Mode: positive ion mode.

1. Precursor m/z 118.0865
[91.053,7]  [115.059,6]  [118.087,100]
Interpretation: Best ion formula, uncertain: C5H12NO2+. This scan alone may not settle the call. RT = 3.1 min

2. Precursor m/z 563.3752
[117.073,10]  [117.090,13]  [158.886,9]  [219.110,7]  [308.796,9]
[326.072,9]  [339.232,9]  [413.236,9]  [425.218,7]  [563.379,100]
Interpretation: Ion formula C27H56NaO10+; adduct and structure open. Another ion of the same compound would help confirm this. RT = 4.7 min

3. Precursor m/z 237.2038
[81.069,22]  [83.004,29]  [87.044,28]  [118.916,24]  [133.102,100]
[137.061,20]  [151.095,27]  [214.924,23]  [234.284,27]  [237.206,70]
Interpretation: Unknown. RT = 1.5 min

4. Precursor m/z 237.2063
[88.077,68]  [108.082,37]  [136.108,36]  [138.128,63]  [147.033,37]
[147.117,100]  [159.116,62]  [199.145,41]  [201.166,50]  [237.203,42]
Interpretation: Fragments with one fitting formula: 138.128 C9H16N+. RT = 0.6 min

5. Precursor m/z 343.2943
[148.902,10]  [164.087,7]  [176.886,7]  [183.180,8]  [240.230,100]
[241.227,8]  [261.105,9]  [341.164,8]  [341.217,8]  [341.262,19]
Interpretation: Best ion formula, uncertain: C19H39N2O3+. Some main peaks are unassigned, so the spectrum may be mixed. RT = 4.7 min

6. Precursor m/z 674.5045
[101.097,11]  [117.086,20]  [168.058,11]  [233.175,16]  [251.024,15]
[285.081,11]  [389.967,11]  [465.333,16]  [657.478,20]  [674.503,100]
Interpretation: Ion formula C33H72NO12+; adduct and structure open. This scan alone may not settle the call. RT = 5.3 min

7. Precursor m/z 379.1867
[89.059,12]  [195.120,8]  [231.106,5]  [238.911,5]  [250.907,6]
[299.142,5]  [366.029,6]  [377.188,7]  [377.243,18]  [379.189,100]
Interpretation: Best ion formula, uncertain: C22H28NaO4+. This scan alone may not settle the call. RT = 5.7 min

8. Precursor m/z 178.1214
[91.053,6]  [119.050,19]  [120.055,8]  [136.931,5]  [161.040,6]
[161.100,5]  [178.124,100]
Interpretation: Ion formula C11H16NO+; adduct and structure open. This scan alone may not settle the call. RT = 5.1 min

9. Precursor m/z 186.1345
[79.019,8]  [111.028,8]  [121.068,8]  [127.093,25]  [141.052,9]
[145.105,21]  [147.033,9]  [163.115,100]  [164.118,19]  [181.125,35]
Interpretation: Not annotated. RT = 3.9 min

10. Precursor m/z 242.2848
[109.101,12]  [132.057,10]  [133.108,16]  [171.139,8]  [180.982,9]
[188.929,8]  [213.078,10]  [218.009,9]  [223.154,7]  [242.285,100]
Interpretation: Best ion formula, uncertain: C16H36N+. RT = 5.0 min

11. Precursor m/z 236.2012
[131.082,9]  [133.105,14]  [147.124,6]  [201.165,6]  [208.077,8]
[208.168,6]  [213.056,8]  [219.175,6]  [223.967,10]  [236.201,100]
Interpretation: Best ion formula, uncertain: C15H26NO+. RT = 4.7 min

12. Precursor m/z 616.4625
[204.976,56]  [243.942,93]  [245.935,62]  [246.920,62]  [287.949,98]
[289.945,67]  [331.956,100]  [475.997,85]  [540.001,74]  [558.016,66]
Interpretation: Best ion formula, uncertain: C30H66NO11+. This scan alone may not settle the call. Some main peaks are unassigned, so the spectrum may be mixed. RT = 5.0 min

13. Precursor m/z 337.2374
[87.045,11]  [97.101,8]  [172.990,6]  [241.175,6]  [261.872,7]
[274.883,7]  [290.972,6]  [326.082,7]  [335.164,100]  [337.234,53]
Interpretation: Best ion formula, uncertain: C20H33O4+. This scan alone may not settle the call. RT = 5.5 min

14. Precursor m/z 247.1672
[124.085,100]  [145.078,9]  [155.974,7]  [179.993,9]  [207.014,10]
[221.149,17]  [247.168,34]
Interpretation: Best ion formula, uncertain: C12H19N6+. This scan alone may not settle the call. Some main peaks are unassigned, so the spectrum may be mixed. RT = 5.8 min

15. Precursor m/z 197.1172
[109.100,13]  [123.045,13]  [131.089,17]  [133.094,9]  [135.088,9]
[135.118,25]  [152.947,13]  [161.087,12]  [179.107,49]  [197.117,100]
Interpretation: Ion C11H17O3+, likely [M+H]+ of C11H16O3; structure open. RT = 2.8 min

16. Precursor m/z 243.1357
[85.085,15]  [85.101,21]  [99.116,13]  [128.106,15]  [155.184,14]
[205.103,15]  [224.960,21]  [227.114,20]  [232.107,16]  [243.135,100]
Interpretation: Best ion formula, uncertain: C14H20NaO2+. This scan alone may not settle the call. RT = 5.7 min

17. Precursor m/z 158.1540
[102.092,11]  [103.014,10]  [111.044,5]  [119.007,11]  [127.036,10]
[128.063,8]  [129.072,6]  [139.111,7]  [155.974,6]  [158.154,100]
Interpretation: Best ion formula, uncertain: C9H20NO+. RT = 4.4 min

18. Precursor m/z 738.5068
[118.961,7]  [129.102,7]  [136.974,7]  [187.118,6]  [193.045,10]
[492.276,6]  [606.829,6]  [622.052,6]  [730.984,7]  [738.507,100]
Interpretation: Best ion formula, uncertain: C39H74NNaO8P+. This scan alone may not settle the call. RT = 5.6 min

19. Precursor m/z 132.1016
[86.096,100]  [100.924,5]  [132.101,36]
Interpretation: Tentatively Leucine, CC(C)CC(N)C(=O)O or a related isomer (C6H13NO2, [M+H]+). Likely class: Carboxylic acids and derivatives. This scan alone may not settle the call. Estimated probability 0.56. RT = 5.4 min.
Chance of each structure for C6H13NO2 [M+H]+: Leucine, CC(C)CC(N)C(=O)O: 0.56; Isoleucine, CCC(C)C(N)C(=O)O: 0.06; something else: 0.38
Annotated peaks: 132.101 C6H14NO2+ precursor; 86.096 C5H12N+ loss of CH2O2

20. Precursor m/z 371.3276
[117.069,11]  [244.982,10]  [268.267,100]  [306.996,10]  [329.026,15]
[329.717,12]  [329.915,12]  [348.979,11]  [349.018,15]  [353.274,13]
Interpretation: Ion formula C21H43N2O3+; adduct and structure open. This scan alone may not settle the call. Some main peaks are unassigned, so the spectrum may be mixed. RT = 5.3 min

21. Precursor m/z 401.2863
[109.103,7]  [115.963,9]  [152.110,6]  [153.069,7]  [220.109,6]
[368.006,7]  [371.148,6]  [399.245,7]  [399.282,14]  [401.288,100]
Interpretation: Best ion formula, uncertain: C20H42NaO6+. Another ion of the same compound would help confirm this. RT = 5.7 min

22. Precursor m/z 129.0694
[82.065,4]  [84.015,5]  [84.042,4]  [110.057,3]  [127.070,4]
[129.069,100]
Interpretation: Best ion formula, uncertain: C10H9+. RT = 3.6 min

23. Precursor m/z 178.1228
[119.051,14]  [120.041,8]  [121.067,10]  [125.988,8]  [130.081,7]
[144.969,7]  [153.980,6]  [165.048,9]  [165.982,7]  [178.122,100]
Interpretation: Ion formula C11H16NO+; adduct and structure open. This scan alone may not settle the call. RT = 3.9 min

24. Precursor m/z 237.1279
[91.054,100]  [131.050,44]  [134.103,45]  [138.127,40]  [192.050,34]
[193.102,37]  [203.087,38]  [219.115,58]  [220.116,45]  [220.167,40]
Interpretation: Best ion formula, uncertain: C17H17O+. RT = 4.9 min

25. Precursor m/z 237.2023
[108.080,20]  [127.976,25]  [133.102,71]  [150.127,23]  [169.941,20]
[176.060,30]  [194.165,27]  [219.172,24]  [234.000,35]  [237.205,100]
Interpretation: Unknown. RT = 0.7 min

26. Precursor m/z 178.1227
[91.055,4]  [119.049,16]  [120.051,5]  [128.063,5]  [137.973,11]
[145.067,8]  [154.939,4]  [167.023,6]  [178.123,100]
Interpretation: Ion formula C11H16NO+; adduct and structure open. RT = 5.6 min

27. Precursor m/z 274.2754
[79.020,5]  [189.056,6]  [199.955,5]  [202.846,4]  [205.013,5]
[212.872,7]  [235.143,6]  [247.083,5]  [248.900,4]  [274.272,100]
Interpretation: Best ion formula, uncertain: C16H36NO2+. This scan alone may not settle the call. RT = 4.8 min

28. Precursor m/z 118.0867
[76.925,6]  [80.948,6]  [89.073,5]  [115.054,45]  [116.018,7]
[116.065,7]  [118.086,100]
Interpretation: Best ion formula, uncertain: C5H12NO2+. This scan alone may not settle the call. RT = 3.8 min

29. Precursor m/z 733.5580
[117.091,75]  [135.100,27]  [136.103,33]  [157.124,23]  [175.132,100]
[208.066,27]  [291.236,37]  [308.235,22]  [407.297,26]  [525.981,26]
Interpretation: Fragments with one fitting formula: 135.100 C6H15O3+, 117.091 C6H13O2+. RT = 5.6 min

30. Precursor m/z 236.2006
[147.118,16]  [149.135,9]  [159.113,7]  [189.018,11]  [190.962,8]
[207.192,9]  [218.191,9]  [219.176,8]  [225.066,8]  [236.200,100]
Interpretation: Best ion formula, uncertain: C15H26NO+. RT = 2.0 min

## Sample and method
Mass spectrometer: maXis
Study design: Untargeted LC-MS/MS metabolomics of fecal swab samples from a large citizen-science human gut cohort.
Run type: blank
Project: AmericanGut3K dataset
Tags: Fecal
